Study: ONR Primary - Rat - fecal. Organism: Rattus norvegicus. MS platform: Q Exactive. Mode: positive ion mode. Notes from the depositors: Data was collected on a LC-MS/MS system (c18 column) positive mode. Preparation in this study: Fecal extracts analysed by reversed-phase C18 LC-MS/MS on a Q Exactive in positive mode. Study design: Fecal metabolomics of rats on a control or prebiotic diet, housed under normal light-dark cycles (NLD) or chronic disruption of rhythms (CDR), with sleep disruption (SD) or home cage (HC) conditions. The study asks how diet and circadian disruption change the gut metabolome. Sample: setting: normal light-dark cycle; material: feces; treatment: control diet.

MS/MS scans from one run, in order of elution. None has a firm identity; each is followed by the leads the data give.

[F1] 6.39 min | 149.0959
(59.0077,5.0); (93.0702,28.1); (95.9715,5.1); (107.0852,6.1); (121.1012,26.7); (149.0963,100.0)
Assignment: Precursor loses CO to 121.1012, C2H2O to 107.0852. Likely formula C10H12O ([M+H]+, ion C10H13O+). Estimated probability 0.73.
Chance of each structure for C10H12O [M+H]+: 6a-methyl-1-methylidene-5,6-dihydro-4H-pentalen-2-one, C=C1C(=O)C=C2CCCC12C, p=0.09; 3,4-bis(ethenyl)cyclohex-3-en-1-one, C=CC1=C(C=C)CC(=O)CC1, p=0.07; 5-methylnona-1,4,6,8-tetraen-3-one, C=CC=CC(C)=CC(=O)C=C, p=0.06; not listed, p=0.78

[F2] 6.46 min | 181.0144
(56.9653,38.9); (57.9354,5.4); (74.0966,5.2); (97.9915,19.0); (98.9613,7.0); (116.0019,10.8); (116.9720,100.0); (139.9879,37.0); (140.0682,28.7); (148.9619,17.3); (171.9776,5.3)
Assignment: Reads as inorganic or metal-containing ion. Estimated probability 0.80.

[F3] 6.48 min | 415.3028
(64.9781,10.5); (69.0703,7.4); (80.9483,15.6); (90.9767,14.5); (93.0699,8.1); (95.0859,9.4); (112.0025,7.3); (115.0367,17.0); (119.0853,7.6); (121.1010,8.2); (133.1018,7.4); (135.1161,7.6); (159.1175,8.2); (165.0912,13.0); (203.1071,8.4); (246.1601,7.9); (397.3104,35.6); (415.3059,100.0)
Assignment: Fragments with one fitting formula: 159.1175 C12H15+, 121.1010 C9H13+, 119.0853 C9H11+, 95.0859 C7H11+, 93.0699 C7H9+. No confident formula. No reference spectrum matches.

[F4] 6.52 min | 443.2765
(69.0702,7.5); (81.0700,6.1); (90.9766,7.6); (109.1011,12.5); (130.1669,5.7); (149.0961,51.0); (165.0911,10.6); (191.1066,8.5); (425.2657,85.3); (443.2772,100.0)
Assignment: Precursor loses H2O to 425.2657. Likely formula C25H40O5 ([M+Na]+, ion C25H40NaO5+). Estimated probability 0.88.

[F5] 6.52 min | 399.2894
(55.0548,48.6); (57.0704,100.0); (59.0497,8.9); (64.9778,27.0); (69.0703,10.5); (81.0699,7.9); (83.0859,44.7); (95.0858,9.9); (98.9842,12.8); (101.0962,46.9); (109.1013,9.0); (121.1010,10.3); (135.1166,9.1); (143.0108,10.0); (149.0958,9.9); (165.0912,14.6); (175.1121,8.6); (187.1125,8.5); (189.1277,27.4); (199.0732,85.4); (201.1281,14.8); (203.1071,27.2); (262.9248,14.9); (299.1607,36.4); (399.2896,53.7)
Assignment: Ion formula probably C26H39O3+. Estimated probability 0.75.

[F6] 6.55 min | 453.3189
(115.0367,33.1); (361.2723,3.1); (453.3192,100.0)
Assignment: Likely formula C24H46O6 ([M+Na]+, ion C24H46NaO6+). A better scan would help confirm this. Estimated probability 0.92.

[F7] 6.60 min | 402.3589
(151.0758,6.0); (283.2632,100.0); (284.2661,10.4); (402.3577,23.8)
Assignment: [M]+ of C23H48NO4; a weak lead is 2-hexadecanoyloxyethyl-bis(2-hydroxyethyl)-methylazanium, CCCCCCCCCCCCCCCC(=O)OCC[N+](C)(CCO)CCO or something close to it. Estimated probability 0.69.
Chance of each structure: 2-hexadecanoyloxyethyl-bis(2-hydroxyethyl)-methylazanium, CCCCCCCCCCCCCCCC(=O)OCC[N+](C)(CCO)CCO as [M]+, p=0.69; 2-[2-[2-(methylamino)ethoxy]ethoxy]ethyl hexadecanoate, CCCCCCCCCCCCCCCC(=O)OCCOCCOCCNC as [M+H]+, p=0.05; not listed, p=0.26

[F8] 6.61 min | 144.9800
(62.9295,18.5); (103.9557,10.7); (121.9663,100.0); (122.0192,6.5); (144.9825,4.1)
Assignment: Reads as inorganic or metal-containing ion. Estimated probability 0.80.

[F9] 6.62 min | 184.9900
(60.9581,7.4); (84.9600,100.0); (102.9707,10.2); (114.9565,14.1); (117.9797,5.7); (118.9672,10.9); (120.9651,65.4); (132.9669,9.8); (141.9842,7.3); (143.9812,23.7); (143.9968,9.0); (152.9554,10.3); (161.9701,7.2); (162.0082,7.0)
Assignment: Reads as inorganic or metal-containing ion. Estimated probability 0.80.

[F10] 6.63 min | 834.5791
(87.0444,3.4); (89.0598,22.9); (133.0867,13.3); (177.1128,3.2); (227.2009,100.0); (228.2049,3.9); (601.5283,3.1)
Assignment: [M+NH4]+ of C40H80O16; probably CCCCCCCCCCCC(=O)OCCOCCOCCOCCOCCOCCOCCOCCOCCOCCOCCOCCOCCOCCO or a near isomer. Estimated probability 0.75.
Chance of each structure for C40H80O16 [M+NH4]+: CCCCCCCCCCCC(=O)OCCOCCOCCOCCOCCOCCOCCOCCOCCOCCOCCOCCOCCOCCO, p=0.75; not listed, p=0.25

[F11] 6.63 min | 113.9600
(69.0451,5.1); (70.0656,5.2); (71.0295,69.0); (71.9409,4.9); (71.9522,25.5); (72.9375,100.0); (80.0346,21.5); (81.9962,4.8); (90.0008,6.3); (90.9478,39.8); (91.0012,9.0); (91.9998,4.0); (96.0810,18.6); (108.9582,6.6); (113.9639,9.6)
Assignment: No confident formula. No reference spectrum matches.

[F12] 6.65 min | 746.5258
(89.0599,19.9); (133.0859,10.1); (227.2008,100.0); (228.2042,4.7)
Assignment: [M+NH4]+ of C36H72O14; probably CCCCCCCCCCCC(=O)OCCOCCOCCOCCOCCOCCOCCOCCOCCOCCOCCOCCO or a near isomer. Class: Fatty Acyls. Estimated probability 0.71.
Chance of each structure for C36H72O14 [M+NH4]+: CCCCCCCCCCCC(=O)OCCOCCOCCOCCOCCOCCOCCOCCOCCOCCOCCOCCO, p=0.71; not listed, p=0.29

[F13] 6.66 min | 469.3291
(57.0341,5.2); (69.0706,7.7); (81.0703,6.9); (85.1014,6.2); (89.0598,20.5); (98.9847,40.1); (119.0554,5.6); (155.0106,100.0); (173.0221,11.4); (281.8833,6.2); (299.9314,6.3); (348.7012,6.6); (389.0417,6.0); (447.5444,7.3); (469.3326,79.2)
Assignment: Fragments with one fitting formula: 89.0598 C4H9O2+, 85.1014 C6H13+, 81.0703 C6H9+, 69.0706 C5H9+, 57.0341 C3H5O+. Often a marker: 89.0598 (polyethylene glycol unit); isomers are possible. Ranked ion formulas (unconfirmed): C23H50O7P+, score 0.51. Top candidate: [M+H]+ of C23H49O7P. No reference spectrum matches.

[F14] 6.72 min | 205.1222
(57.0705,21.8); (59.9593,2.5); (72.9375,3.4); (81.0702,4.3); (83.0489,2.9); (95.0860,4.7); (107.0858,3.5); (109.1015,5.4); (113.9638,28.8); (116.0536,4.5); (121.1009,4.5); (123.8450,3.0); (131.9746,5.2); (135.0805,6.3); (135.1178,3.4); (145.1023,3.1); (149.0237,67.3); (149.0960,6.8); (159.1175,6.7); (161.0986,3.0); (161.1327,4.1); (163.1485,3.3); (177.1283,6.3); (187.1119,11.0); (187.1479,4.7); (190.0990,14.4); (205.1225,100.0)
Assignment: Precursor loses H2O to 187.1119. Ion formula probably C13H17O2+.

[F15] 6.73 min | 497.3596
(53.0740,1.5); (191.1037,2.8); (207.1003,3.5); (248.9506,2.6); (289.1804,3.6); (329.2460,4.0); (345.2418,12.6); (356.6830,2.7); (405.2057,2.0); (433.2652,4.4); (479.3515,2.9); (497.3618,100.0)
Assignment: Precursor loses H2O to 479.3515. Ion formula probably C30H50NaO4+. A better scan would help confirm this. Estimated probability 0.77.
Chance of each structure for C30H50O4 [M+Na]+: Bryodulcosigenin, CC(CCC(O)C(C)(C)O)C1CCC2(C)C3CC=C4C(CCC(O)C4(C)C)C3(C)C(=O)CC12C, p=0.28; not listed, p=0.72

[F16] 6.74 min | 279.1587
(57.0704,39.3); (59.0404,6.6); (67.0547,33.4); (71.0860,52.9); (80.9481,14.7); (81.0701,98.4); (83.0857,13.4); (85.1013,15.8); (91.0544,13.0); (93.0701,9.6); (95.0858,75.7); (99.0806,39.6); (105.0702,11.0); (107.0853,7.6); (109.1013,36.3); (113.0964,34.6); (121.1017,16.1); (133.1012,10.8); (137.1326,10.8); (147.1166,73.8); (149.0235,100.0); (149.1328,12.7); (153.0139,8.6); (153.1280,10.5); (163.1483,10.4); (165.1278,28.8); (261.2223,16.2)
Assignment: Precursor loses C5H8O4 to 147.1166, C6H10O4 to 133.1012. [M+H]+ of C16H22O4; a weak lead is Dibutyl phthalate, CCCCOC(=O)c1ccccc1C(=O)OCCCC or something close to it. Class: Benzene and substituted derivatives. Estimated probability 0.62.
Chance of each structure for C16H22O4 [M+H]+: Dibutyl phthalate, CCCCOC(=O)c1ccccc1C(=O)OCCCC, p=0.62; Diisobutyl phthalate, CC(C)COC(=O)c1ccccc1C(=O)OCC(C)C, p=0.06; not listed, p=0.32

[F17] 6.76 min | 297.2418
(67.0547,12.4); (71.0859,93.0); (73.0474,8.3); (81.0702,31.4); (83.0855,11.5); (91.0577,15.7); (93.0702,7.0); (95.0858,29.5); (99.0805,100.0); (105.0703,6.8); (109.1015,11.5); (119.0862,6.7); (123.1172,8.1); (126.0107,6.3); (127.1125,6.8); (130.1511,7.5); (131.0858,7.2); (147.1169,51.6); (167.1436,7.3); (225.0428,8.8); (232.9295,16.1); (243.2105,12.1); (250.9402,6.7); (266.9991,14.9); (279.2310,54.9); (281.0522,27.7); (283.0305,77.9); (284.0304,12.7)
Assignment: Precursor loses H2O to 279.2310, 3 H2O to 243.2105. Tentatively the lipid FA 18:2;O (C18H32O3, [M+H]+). Estimated probability 0.64.

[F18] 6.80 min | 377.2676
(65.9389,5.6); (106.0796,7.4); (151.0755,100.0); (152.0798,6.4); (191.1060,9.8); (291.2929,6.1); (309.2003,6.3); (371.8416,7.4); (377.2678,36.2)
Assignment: Ion formula probably C23H37O4+. A better scan would help confirm this. Estimated probability 0.83.
Chance of each structure for C23H36O4 [M+H]+: 9'-Carboxy-gamma-chromanol, Cc1c(O)cc2c(c1C)OC(C)(CCCC(C)CCCC(C)C(=O)O)CC2, p=0.31; 3-decyl-4-[2-(3,4-dimethoxyphenyl)ethyl]oxetan-2-one, CCCCCCCCCCC1C(=O)OC1CCc1ccc(OC)c(OC)c1, p=0.11; COc1cc(C)cc2c1CCC(C)(CCC1C(C)(C)CCCC1(O)CO)O2, p=0.04; not listed, p=0.54

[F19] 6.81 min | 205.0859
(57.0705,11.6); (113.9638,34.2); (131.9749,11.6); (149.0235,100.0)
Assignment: Precursor loses C4H8 to 149.0235. Likely Monobutyl phthalate, CCCCOC(=O)c1ccccc1C(=O)O (C12H14O4, [M+H-H2O]+). Estimated probability 0.73.
Chance of each structure for C12H14O4 [M+H-H2O]+: Monobutyl phthalate, CCCCOC(=O)c1ccccc1C(=O)O, p=0.73; not listed, p=0.27
